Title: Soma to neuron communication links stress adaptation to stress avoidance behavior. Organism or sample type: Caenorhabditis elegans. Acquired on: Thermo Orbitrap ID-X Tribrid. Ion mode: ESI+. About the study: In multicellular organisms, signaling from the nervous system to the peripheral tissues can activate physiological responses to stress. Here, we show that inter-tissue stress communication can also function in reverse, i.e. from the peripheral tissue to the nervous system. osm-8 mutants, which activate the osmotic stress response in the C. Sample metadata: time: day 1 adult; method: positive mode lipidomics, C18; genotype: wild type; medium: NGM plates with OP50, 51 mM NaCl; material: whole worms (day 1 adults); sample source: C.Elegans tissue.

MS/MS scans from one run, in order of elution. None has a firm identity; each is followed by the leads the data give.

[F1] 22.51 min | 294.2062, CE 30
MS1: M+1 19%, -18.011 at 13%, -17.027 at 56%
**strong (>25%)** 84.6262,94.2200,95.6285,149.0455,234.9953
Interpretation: Ion formula C17H28NO3+; adduct and structure open. This scan alone may not settle the call. Much of the strong signal is not assigned to this ion.

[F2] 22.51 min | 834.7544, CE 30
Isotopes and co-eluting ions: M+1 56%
**strong (>25%)** 97.8455,215.0526,270.6476,549.4864 [C35H65O4+]
Interpretation: Ion formula probably C52H100NO6+.

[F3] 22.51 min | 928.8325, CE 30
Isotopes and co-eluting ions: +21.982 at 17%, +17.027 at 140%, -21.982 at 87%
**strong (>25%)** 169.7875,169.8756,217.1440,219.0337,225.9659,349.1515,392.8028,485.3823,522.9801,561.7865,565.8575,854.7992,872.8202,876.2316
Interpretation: Ion formula probably C59H110NO6+. Much of the strong signal is not assigned to this ion.

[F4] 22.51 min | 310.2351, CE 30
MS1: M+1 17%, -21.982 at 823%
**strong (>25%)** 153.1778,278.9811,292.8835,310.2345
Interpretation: Ion formula C16H33NNaO3+; adduct and structure open. Another ion of the same compound would help confirm this. Much of the strong signal is not assigned to this ion.

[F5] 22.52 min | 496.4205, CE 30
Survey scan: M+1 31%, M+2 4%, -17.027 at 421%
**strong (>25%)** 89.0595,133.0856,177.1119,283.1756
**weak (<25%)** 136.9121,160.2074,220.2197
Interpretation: Likely formula C26H54O7 ([M+NH4]+, ion C26H58NO7+). (p = 0.89).
Candidates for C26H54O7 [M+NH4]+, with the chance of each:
  3,6,9,12,15,18-Hexaoxadotriacontan-1-ol, CCCCCCCCCCCCCCOCCOCCOCCOCCOCCOCCO 0.30
  CCCCCCCCCCCCC(C)OCCOCCOCCOCCOCCOCCO (in silico) 0.07
  none of these 0.63

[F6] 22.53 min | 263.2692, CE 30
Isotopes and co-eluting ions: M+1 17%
**strong (>25%)** 132.1380 [C7H18NO+ loss of C7H17NO]
**weak (<25%)** 50.5869,57.3359,75.0688,146.1542 [C8H20NO+ loss of C6H15NO]
Interpretation: Ion formula probably C14H35N2O2+. This scan alone may not settle the call. (p = 0.73)

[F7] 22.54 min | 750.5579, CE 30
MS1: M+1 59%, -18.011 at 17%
**strong (>25%)** 88.1120 [C5H14N+]
Interpretation: Ion formula probably C36H80NO14+. Another ion of the same compound would help confirm this. (p = 0.59)

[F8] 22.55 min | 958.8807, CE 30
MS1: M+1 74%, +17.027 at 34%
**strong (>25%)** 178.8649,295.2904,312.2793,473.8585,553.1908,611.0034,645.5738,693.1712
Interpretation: Ion formula probably C61H116NO6+. This scan alone may not settle the call. Much of the strong signal is not assigned to this ion.

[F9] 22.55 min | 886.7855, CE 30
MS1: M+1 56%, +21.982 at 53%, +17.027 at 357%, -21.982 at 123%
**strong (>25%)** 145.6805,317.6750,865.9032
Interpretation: Ion formula probably C56H104NO6+. This scan alone may not settle the call. Much of the strong signal is not assigned to this ion.

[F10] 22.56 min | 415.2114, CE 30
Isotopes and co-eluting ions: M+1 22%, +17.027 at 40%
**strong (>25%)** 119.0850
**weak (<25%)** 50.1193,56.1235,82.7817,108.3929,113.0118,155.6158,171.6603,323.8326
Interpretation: Ion formula C24H31O6+; adduct and structure open. Much of the strong signal is not assigned to this ion.

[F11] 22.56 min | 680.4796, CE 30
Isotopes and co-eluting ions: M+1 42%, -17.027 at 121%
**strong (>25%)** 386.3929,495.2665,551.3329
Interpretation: Ion formula C42H67NO4P+; adduct and structure open. Another ion of the same compound would help confirm this.

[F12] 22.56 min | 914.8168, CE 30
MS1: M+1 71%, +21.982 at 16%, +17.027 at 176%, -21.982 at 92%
**strong (>25%)** 556.5546,567.8857,601.5163 [C39H69O4+],617.5499 [C40H73O4+]
Interpretation: Likely formula C58H104O6 ([M+NH4]+, ion C58H108NO6+). Likely class: Glycerolipids. (p = 0.85)

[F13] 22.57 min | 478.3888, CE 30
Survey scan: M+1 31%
**strong (>25%)** 88.1119 [C5H14N+]
Interpretation: Ion formula C29H52NO4+; adduct and structure open. Likely class: Steroids and steroid derivatives. This scan alone may not settle the call. (p = 0.90)

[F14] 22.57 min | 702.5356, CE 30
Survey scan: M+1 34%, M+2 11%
**strong (>25%)** 89.0594 [C4H9O2+],133.0856 [C6H13O3+]
**weak (<25%)** 177.1109 [C8H17O4+],251.8178,336.6515,342.2282,489.1980
Interpretation: Likely formula C35H72O12 ([M+NH4]+, ion C35H76NO12+). Likely class: Organooxygen compounds. (p = 0.82).
Candidates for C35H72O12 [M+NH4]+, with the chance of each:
  CCCCCCCCCCCCCOCCOCCOCCOCCOCCOCCOCCOCCOCCOCCOCCO 0.46
  CC(C)CCCCCCCCCCOCCOCCOCCOCCOCCOCCOCCOCCOCCOCCOCCO 0.04
  none of these 0.50

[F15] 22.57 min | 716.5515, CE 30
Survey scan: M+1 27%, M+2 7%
**strong (>25%)** 89.0599 [C4H9O2+],133.0863 [C6H13O3+],177.1124 [C8H17O4+],424.3808
Interpretation: [M+NH4]+ of C36H74O12; a weak lead is CCCCCCCCCCCCCCOCCOCCOCCOCCOCCOCCOCCOCCOCCOCCOCCO or something close to it. (p = 0.54).
Candidates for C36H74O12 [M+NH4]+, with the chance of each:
  CCCCCCCCCCCCCCOCCOCCOCCOCCOCCOCCOCCOCCOCCOCCOCCO 0.54
  none of these 0.46

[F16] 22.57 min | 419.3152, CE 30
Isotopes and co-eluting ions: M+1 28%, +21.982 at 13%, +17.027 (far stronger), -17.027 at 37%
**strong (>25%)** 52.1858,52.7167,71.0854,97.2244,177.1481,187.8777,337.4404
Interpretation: Ion formula probably C26H43O4+. Much of the strong signal is not assigned to this ion.

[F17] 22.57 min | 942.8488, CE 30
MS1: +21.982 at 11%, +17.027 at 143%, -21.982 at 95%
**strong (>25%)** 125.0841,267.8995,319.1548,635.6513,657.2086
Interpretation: Ion formula probably C60H112NO6+.

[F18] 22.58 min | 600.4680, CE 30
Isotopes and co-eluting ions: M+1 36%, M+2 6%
**strong (>25%)** 89.0594 [C4H9O2+],133.0860 [C6H13O3+],177.1124 [C8H17O4+]
**weak (<25%)** 140.9892,176.2070,311.1667,333.7141,424.9517
Interpretation: Likely Polidocanol, CCCCCCCCCCCCOCCOCCOCCOCCOCCOCCOCCOCCOCCO or a close isomer (C30H62O10, [M+NH4]+). (p = 0.85).
Candidates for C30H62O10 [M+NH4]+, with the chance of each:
  Polidocanol, CCCCCCCCCCCCOCCOCCOCCOCCOCCOCCOCCOCCOCCO 0.85
  none of these 0.15

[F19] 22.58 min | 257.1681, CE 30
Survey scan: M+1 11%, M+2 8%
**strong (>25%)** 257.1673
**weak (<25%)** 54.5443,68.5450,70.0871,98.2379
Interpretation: Ion formula probably C13H25N2OS+. This scan alone may not settle the call.

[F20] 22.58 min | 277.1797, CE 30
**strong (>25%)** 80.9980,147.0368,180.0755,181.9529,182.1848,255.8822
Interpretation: Ion formula probably C17H25O3+. Another ion of the same compound would help confirm this. Much of the strong signal is not assigned to this ion. The spectrum may be mixed.

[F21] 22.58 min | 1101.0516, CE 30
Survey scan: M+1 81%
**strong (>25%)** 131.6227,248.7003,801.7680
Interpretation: Ion formula probably C71H138NO6+. This scan alone may not settle the call. Much of the strong signal is not assigned to this ion.

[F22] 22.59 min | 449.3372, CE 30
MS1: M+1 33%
**strong (>25%)** 59.0604 [C2H7N2+]
**weak (<25%)** 55.0976,55.2940,62.7056,109.7026,269.9114
Interpretation: Ion formula probably C26H45N2O4+. This scan alone may not settle the call. (p = 0.69)

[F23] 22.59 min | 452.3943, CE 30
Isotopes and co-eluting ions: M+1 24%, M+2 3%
**strong (>25%)** 52.2836,83.4508,89.0596,133.0859,239.1480 [C10H23O6+]
**weak (<25%)** 58.2869,77.4990
Interpretation: Likely CCCCCCCCCCCCCCOCCOCCOCCOCCOCCO or a close isomer (C24H50O6, [M+NH4]+). (p = 0.74).
Candidates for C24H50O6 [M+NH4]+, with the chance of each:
  CCCCCCCCCCCCCCOCCOCCOCCOCCOCCO 0.74
  none of these 0.26

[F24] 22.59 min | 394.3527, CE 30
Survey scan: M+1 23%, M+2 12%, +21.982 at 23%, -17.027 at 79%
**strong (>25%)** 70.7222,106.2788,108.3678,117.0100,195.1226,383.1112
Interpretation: Ion formula probably C21H48NO5+. Much of the strong signal is not assigned to this ion.

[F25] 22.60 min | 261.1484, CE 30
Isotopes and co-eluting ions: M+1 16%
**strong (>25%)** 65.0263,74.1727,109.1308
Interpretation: Ion formula C16H21O3+; adduct and structure open. Another ion of the same compound would help confirm this. Much of the strong signal is not assigned to this ion.

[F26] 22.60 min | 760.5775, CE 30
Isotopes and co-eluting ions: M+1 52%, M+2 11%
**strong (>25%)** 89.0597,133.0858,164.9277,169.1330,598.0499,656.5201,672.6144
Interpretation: Ion formula probably C38H82NO13+. This scan alone may not settle the call.

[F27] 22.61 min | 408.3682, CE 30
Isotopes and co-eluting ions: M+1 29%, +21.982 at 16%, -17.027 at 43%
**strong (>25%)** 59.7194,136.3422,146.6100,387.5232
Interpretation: Ion formula probably C22H50NO5+. This scan alone may not settle the call. Much of the strong signal is not assigned to this ion.

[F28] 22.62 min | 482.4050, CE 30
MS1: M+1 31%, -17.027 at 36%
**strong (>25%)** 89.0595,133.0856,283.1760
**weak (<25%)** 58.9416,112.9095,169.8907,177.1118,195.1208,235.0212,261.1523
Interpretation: Likely formula C25H52O7 ([M+NH4]+, ion C25H56NO7+). This scan alone may not settle the call. (p = 0.84).
Candidates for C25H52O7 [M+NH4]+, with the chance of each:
  CCCCCCCCCCCCCOCCOCCOCCOCCOCCOCCO 0.22
  CCCCCCCCCCCC(C)OCCOCCOCCOCCOCCOCCO (in silico) 0.06
  none of these 0.72

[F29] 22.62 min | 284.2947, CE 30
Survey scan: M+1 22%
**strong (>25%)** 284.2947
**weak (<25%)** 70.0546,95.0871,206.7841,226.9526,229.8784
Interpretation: Ion formula probably C18H38NO+.
